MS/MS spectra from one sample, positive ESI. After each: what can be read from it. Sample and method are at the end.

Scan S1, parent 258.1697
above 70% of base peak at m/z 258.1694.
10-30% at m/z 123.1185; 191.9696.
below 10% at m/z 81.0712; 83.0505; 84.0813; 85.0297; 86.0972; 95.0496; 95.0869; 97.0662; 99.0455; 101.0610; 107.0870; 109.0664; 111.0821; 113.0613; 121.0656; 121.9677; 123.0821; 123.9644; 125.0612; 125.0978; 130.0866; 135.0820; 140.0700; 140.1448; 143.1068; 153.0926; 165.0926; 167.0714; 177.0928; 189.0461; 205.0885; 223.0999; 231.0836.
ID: Best ion formula, uncertain: C13H24NO4+. A better scan would help confirm this. Retention 53 s.

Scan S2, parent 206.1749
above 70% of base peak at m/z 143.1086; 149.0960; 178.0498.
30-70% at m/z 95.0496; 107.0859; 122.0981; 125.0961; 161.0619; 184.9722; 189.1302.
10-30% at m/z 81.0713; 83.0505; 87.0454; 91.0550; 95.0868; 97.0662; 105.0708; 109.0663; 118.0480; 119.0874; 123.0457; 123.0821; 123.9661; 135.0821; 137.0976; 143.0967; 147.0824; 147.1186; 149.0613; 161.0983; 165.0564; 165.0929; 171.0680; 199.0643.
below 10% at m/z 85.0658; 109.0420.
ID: Ion C10H24NO3+, likely [M+NH4]+ of C10H20O3; structure open. Much of the strong signal is not assigned to this ion. Retention 55 s.

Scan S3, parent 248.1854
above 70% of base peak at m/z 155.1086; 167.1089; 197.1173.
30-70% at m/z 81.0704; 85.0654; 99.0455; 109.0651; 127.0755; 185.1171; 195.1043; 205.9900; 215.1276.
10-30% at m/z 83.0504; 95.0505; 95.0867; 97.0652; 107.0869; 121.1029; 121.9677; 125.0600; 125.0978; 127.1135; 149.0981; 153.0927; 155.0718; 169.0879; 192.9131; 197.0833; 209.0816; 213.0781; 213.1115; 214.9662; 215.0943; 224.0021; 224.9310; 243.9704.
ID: Ion C12H26NO4+, likely [M+NH4]+ of C12H22O4; structure open. Much of the strong signal is not assigned to this ion. Retention 52 s.

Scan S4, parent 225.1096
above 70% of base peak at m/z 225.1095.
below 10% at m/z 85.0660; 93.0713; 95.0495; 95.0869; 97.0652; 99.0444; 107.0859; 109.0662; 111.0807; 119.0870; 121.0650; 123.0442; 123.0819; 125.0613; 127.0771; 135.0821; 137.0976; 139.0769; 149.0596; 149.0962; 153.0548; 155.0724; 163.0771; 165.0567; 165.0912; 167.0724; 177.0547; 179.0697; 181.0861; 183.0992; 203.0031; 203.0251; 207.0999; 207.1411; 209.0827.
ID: Best ion formula, uncertain: C10H18NaO4+. A better scan would help confirm this. Retention 55 s.

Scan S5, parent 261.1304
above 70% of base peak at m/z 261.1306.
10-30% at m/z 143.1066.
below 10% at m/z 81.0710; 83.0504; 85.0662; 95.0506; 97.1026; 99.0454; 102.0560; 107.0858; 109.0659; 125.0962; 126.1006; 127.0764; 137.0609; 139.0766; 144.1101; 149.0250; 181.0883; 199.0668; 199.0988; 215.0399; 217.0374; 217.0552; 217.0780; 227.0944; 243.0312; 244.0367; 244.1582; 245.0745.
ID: Ion C10H22NaO6+, likely [M+Na]+ of C10H22O6; structure open. Another ion of the same compound would help confirm this. Confidence 0.78. Retention 54 s.
Assigned peaks: 107.0858 C8H11+; 143.1066 C8H15O2+; 261.1306 C10H22NaO6+ (precursor)

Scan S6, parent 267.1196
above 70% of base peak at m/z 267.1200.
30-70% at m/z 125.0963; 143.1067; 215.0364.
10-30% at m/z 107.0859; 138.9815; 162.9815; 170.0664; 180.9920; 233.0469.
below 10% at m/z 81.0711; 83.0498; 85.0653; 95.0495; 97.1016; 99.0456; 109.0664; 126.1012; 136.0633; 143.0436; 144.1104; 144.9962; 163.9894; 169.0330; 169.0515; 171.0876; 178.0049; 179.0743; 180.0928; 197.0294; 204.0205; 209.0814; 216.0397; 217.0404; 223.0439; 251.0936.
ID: Best ion formula, uncertain: C12H20NaO5+. A better scan would help confirm this. Retention 57 s.

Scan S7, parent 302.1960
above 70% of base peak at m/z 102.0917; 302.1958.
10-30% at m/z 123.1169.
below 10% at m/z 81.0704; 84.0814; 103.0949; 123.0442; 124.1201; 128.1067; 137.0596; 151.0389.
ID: [M+H]+ of C15H27NO5; best candidate, uncertain: CC1(C)CC(OC(=O)CCC(=O)O)CC(C)(C)N1CCO. Confidence 0.65. Retention 54 s.
Assigned peaks: 81.0704 C6H9+; 102.0917 C5H12NO+; 123.1169 C9H15+; 137.0596 C8H9O2+; 151.0389 C8H7O3+; 302.1958 C15H28NO5+ (precursor)
Structure candidates for C15H27NO5 [M+H]+, most likely first: CC1(C)CC(OC(=O)CCC(=O)O)CC(C)(C)N1CCO: 0.65; CC1(C)CC(O)CC(C)(C)N1CCOC(=O)CCC(=O)O: 0.05; CCON1C(C)(C)CC(OC(=O)CCC(=O)O)CC1(C)C: 0.04; CC(O)N1C(C)(C)CC(OC(=O)CCC(=O)O)CC1(C)C: 0.03; something else: 0.23

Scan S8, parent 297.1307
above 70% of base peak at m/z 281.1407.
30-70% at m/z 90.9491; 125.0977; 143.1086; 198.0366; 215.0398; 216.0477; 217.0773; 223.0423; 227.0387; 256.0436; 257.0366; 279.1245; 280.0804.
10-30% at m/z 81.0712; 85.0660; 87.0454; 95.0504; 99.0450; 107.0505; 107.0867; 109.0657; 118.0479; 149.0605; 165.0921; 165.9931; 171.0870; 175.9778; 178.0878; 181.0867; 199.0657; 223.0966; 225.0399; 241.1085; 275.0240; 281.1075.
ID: Fragments with one fitting formula: 171.0870 C6H11N4O2+. Retention 58 s.

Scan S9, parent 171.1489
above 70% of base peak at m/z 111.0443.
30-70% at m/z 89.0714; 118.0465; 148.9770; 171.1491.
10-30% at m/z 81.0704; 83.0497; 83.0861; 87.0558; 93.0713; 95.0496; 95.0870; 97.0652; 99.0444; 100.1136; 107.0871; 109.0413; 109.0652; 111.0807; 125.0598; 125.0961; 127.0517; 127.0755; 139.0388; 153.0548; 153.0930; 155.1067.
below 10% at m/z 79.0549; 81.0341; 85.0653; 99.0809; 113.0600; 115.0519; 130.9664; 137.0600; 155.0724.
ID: Best ion formula, uncertain: C9H19N2O+. A better scan would help confirm this. Much of the strong signal is not assigned to this ion. Retention 54 s.

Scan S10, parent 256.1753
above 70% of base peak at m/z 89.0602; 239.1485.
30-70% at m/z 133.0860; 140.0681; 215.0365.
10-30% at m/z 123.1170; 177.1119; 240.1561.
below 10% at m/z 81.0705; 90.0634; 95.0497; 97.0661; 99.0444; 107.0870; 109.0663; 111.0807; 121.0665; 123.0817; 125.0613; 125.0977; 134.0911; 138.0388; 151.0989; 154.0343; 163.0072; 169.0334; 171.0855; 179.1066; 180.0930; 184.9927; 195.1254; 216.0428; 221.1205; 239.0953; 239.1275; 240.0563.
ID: [M+NH4]+ of C10H22O6, probably pentaethylene glycol, OCCOCCOCCOCCOCCO. Confidence 0.79. Retention 58 s.
Assigned peaks: 81.0705 C6H9+; 89.0602 C4H9O2+ from *CCOCCO; 95.0497 C6H7O+; 99.0444 C5H7O2+; 111.0807 C7H11O+; 123.1170 C9H15+; 133.0860 C6H13O3+ from *CCOCCOCCO; 177.1119 C8H17O4+ from *CCOCCOCCOCCO; 239.1485 C10H23O6+ loss of NH3
Structure candidates for C10H22O6 [M+NH4]+, most likely first: pentaethylene glycol, OCCOCCOCCOCCOCCO: 0.79; something else: 0.21

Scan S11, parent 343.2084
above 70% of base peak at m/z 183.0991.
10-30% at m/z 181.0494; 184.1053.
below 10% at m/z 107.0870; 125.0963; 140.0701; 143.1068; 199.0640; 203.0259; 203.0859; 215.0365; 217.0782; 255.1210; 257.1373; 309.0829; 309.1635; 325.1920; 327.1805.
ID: Best ion formula, uncertain: C16H32NaO6+. Confidence 0.85. Retention 58 s.
Assigned peaks: 143.1068 C8H15O2+; 183.0991 C8H16NaO3+

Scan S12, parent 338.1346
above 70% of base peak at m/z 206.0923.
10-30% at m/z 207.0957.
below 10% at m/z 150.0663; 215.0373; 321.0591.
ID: [M+H]+ of C15H19N3O6; a weak lead is Asp-Phe-Gly, NC(CC(=O)O)C(=O)NC(Cc1ccccc1)C(=O)NCC(=O)O or something close to it. A better scan would help confirm this. Confidence 0.64. Retention 54 s.
Assigned peaks: 206.0923 C10H12N3O2+
Structure candidates for C15H19N3O6 [M+H]+, most likely first: Asp-Phe-Gly, NC(CC(=O)O)C(=O)NC(Cc1ccccc1)C(=O)NCC(=O)O: 0.64; something else: 0.36

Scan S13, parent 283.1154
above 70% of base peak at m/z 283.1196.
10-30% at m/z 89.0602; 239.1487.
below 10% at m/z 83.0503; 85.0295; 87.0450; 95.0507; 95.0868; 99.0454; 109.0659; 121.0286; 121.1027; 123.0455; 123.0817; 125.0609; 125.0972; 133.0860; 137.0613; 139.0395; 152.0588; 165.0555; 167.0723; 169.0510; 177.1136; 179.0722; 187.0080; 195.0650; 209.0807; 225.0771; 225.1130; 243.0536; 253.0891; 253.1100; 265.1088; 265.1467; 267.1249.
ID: Fragments with one fitting formula: 133.0860 C6H13O3+, 89.0602 C4H9O2+. Often a marker: 133.0860 (polyethylene glycol unit), 89.0602 (polyethylene glycol unit); isomers are possible. Retention 52 s.

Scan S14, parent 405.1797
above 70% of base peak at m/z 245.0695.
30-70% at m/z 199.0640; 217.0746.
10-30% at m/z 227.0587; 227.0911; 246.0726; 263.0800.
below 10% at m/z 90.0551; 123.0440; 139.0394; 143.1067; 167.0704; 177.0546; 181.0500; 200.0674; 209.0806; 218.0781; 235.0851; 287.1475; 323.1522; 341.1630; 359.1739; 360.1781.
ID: Fragments with one fitting formula: 167.0704 C9H11O3+. Candidate ion formulas, none certain: C16H29N4O6S+ 0.46. Retention 57 s.

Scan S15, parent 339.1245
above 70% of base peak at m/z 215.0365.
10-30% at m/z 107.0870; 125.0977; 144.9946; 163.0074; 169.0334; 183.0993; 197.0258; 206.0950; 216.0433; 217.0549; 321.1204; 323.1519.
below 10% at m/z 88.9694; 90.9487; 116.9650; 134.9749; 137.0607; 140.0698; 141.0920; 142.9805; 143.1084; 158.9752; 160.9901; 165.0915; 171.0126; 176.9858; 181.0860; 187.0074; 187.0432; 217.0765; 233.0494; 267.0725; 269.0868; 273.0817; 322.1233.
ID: Likely iron adduct ion: FeC16H27O4+. A better scan would help confirm this. Confidence 0.80. Retention 59 s.

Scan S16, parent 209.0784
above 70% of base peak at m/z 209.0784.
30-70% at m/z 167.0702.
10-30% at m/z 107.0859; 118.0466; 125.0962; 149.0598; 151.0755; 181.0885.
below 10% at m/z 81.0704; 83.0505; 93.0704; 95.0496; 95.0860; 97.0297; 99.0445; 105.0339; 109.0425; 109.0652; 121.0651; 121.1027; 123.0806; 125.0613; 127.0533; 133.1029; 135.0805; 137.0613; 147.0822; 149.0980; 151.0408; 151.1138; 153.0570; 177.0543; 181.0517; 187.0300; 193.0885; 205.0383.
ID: Ion C9H14NaO4+, likely [M+Na]+ of C9H14O4; structure open. A better scan would help confirm this. Confidence 0.81. Retention 57 s.
Assigned peaks: 81.0704 C6H9+; 93.0704 C7H9+; 95.0496 C6H7O+; 95.0860 C7H11+; 99.0445 C5H7O2+; 105.0339 C7H5O+; 107.0859 C8H11+; 109.0652 C7H9O+; 121.0651 C8H9O+ loss of CH5NaO3; 149.0598 C9H9O2+ loss of H5NaO2; 151.0755 C9H11O2+ loss of H3NaO2; 167.0702 C9H11O3+ loss of H3NaO; 209.0784 C9H14NaO4+ (precursor)

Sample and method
Listed for the study as a whole: Homo sapiens, environmental samples
Acquired on: Orbitrap (Q-Exactive)
Preparation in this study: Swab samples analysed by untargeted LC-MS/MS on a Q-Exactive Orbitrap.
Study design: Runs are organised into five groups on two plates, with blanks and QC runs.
Material: swab
